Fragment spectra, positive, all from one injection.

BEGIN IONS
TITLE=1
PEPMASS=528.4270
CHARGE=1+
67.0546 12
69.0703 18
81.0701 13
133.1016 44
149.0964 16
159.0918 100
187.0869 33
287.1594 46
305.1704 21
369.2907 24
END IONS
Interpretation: Low-mass fragments fit 159.0918 C10H11N2+, 149.0964 C10H13O+, 133.1016 C10H13+, 81.0701 C6H9+, 69.0703 C5H9+, 67.0546 C5H7+. RT = 6.4 min

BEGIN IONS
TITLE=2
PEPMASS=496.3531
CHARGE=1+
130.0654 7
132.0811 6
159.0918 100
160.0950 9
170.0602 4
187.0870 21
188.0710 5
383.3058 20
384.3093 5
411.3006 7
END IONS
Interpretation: Best ion formula, uncertain: C30H46N3O3+. (p = 0.85). RT = 6.5 min.
Peak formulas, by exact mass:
- m/z 130.0654 C9H8N+
- m/z 132.0811 C9H10N+
- m/z 159.0918 C10H11N2+
- m/z 170.0602 C11H8NO+
- m/z 187.0870 C11H11N2O+
- m/z 188.0710 C11H10NO2+
- m/z 383.3058 C25H39N2O+
- m/z 411.3006 C26H39N2O2+

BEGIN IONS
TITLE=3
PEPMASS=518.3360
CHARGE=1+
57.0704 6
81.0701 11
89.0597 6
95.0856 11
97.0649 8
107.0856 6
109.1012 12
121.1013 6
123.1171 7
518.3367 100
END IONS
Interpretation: Best ion formula, uncertain: C30H45N3NaO3+. Likely class: Carboxylic acids and derivatives. This ion alone may not settle the call. (p = 0.84). RT = 6.5 min.
Peak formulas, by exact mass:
- m/z 57.0704 C4H9+
- m/z 81.0701 C6H9+
- m/z 95.0856 C7H11+
- m/z 97.0649 C6H9O+
- m/z 107.0856 C8H11+
- m/z 109.1012 C8H13+
- m/z 121.1013 C9H13+
- m/z 123.1171 C9H15+
- m/z 518.3367 C30H45N3NaO3+ (precursor)
